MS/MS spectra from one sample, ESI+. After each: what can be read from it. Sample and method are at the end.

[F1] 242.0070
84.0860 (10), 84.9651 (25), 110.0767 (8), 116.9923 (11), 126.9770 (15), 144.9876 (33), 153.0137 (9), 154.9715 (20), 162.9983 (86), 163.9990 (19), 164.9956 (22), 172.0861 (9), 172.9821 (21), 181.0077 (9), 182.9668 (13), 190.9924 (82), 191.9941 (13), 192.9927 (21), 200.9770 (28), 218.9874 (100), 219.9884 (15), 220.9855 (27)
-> Reads as inorganic or metal-containing ion. (p = 0.80). RT = 0.3 min

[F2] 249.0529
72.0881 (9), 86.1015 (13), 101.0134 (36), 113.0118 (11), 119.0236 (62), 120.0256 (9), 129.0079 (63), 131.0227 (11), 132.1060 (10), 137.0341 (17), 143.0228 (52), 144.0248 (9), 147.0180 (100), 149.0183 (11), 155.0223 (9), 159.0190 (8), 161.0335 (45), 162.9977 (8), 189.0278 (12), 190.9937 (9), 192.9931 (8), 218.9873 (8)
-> Probably not a sample metabolite as such: calcium adduct ion, CaC11H14N2Cl+. (p = 0.58). RT = 0.4 min

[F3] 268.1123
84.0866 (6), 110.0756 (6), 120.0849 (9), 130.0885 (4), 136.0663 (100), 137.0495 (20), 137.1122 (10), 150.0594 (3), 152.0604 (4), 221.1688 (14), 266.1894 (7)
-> Ranked ion formulas (unconfirmed): C12H18N3O2S+ (score 0.23, explains 57%). RT = 0.7 min

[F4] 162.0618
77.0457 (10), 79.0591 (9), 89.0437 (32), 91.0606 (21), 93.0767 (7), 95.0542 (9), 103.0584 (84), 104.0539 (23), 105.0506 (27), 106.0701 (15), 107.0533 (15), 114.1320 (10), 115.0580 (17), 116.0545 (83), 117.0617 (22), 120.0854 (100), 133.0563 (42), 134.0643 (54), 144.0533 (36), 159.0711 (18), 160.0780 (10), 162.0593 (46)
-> Fragment formulas: 134.0643 C5H12NOS+, 116.0545 C5H10NS+, 103.0584 C5H11S+, 89.0437 C4H9S+. Ion C6H12NO2S+, likely [M+H]+ of C6H11NO2S; structure open. (p = 0.85). RT = 0.8 min

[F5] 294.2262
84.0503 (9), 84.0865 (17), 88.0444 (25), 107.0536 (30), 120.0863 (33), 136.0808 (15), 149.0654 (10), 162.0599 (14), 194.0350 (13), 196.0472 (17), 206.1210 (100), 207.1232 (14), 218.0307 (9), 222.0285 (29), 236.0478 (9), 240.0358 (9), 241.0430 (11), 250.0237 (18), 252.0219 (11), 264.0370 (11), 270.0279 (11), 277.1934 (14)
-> No confident match or formula. RT = 0.8 min

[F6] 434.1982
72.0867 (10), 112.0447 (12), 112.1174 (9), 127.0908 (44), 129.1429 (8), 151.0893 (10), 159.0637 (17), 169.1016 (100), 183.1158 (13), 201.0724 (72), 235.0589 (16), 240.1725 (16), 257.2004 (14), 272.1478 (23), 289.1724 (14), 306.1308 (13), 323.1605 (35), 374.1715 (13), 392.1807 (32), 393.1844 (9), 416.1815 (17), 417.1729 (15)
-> Precursor loses NH3 to 417.1729, C6H10O5 to 272.1478. RT = 1.1 min

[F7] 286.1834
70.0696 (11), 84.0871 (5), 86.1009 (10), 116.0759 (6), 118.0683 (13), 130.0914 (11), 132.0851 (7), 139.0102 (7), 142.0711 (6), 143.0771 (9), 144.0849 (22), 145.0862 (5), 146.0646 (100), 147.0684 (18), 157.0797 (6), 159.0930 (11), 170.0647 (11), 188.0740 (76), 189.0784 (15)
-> Ranked ion formulas (unconfirmed): C15H28NO2S+ (score 0.36, explains 60%). RT = 1.3 min

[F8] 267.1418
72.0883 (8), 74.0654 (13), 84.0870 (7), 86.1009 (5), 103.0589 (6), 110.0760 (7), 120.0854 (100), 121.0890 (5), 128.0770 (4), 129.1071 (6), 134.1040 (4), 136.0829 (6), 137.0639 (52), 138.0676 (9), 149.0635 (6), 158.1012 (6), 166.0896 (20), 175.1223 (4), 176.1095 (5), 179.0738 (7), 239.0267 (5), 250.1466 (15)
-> Tentative composition C18H19O2+. This spectrum alone may not be enough to confirm it. Some main peaks are unassigned, so the spectrum may be mixed. RT = 2.4 min

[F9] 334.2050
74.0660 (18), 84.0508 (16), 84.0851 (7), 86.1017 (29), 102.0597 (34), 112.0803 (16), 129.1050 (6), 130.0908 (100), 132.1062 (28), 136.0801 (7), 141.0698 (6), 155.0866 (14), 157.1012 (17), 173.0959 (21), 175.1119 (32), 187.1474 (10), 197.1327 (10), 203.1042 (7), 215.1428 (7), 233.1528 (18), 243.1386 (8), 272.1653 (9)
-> Tentative composition C16H32NO4S+. This spectrum alone may not be enough to confirm it. Some main peaks are unassigned, so the spectrum may be mixed. RT = 2.6 min

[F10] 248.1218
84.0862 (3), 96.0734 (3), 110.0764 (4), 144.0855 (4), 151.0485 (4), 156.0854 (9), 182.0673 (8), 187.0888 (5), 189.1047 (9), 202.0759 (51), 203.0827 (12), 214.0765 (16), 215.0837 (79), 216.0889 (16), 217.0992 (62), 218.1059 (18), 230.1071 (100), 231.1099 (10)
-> Reads as metal adduct ion. (p = 0.51). RT = 2.6 min

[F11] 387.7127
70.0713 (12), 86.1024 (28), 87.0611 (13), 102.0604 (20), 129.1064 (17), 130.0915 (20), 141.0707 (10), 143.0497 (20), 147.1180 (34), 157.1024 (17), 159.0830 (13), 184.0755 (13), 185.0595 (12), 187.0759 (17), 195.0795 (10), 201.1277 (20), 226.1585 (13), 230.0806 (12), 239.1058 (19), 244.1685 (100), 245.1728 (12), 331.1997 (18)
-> Low-mass fragments fit 157.1024 C12H13+, 147.1180 C11H15+, 141.0707 C11H9+. RT = 2.7 min

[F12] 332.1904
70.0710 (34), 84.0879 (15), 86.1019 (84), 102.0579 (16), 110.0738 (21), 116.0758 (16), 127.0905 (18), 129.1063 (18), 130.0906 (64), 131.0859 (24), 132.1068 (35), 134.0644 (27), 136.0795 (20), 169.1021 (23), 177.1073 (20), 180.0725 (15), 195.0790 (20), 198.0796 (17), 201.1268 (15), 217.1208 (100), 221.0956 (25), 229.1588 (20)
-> Tentative composition C19H26NO4+. A better scan would help confirm this. Some main peaks are unassigned, so the spectrum may be mixed. RT = 2.7 min

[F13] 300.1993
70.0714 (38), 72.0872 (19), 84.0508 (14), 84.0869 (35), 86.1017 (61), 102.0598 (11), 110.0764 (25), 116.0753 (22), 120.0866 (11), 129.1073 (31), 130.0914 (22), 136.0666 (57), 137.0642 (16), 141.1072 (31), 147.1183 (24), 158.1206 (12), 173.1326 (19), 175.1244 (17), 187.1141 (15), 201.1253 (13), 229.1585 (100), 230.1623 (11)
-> Low-mass fragments fit 147.1183 C11H15+. RT = 2.7 min

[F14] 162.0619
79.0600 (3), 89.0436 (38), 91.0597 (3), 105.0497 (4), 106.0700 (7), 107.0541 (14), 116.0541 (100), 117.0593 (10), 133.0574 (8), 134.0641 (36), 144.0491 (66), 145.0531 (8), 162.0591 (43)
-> Main product ions: 144.0491 C6H10NOS+, 134.0641 C5H12NOS+, 116.0541 C5H10NS+, 89.0436 C4H9S+. Ion C6H12NO2S+, likely [M+H]+ of C6H11NO2S; structure open. (p = 0.83). RT = 2.8 min

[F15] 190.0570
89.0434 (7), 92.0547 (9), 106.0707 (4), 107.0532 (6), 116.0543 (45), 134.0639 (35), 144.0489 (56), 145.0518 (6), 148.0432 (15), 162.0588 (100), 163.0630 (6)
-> Probably not a sample metabolite as such: aluminium adduct ion, AlC10H11O2+. (p = 0.58). RT = 2.8 min

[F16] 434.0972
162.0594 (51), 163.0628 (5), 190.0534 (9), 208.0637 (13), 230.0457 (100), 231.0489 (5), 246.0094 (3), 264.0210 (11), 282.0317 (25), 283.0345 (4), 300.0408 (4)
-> Ranked ion formulas (unconfirmed): C15H21N3O10P+ (score 0.21, explains 98%). RT = 2.8 min

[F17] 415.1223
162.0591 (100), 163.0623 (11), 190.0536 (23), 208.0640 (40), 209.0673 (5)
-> Ranked ion formulas (unconfirmed): C14H27N2O8S2+ (score 0.10, explains 100%). RT = 2.8 min

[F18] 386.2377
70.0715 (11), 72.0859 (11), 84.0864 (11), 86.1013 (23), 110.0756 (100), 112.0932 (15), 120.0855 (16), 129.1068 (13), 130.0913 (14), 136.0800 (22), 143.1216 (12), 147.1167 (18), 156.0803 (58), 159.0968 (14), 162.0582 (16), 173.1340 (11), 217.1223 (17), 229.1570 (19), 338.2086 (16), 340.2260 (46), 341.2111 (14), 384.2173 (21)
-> Low-mass fragments fit 173.1340 C13H17+. RT = 2.9 min

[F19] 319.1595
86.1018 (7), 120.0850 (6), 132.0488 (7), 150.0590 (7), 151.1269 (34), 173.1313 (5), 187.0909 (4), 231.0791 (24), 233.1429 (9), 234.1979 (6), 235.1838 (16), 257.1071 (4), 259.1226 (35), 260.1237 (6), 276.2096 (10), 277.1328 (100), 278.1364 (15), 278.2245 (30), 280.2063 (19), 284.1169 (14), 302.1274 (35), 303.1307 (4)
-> Reads as metal adduct ion. (p = 0.55). RT = 2.9 min

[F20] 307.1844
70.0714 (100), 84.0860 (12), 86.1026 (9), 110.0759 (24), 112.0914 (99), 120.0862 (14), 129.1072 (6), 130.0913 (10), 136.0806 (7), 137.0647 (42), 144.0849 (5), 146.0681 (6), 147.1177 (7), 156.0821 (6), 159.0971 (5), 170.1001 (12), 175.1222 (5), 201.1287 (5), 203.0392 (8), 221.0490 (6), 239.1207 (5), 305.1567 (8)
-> Low-mass fragments fit 156.0821 C11H10N+, 147.1177 C11H15+. RT = 3.0 min

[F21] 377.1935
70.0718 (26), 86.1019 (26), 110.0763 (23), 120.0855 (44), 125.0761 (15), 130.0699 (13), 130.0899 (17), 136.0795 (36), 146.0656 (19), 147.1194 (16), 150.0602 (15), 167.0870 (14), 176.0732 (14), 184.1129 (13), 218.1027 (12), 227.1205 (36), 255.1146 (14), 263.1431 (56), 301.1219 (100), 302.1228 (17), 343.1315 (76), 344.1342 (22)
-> Tentative composition C16H29N2O8+. A better scan would help confirm this. Some main peaks are unassigned, so the spectrum may be mixed. RT = 3.1 min

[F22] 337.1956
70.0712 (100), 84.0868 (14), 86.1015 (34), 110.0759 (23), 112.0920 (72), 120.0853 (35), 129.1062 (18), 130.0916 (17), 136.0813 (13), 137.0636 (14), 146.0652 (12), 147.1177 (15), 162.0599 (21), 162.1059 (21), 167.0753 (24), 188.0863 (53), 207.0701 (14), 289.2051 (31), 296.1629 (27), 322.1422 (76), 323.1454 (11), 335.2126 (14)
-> Probably not a sample metabolite as such: calcium adduct ion, CaC14H35NO3S+. (p = 0.59). RT = 3.1 min

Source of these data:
Sample origin: Mus musculus
Acquired on: impact
Material: feces
Treatment: uninfected control
Extract: 50% methanol
Latitude and longitude as deposited: 32.84 N, 117.26 W
Method: LC-MS C18 positive ESI, maXis Impact
Health: healthy
Infection phase: post
Time: day 35 post-infection
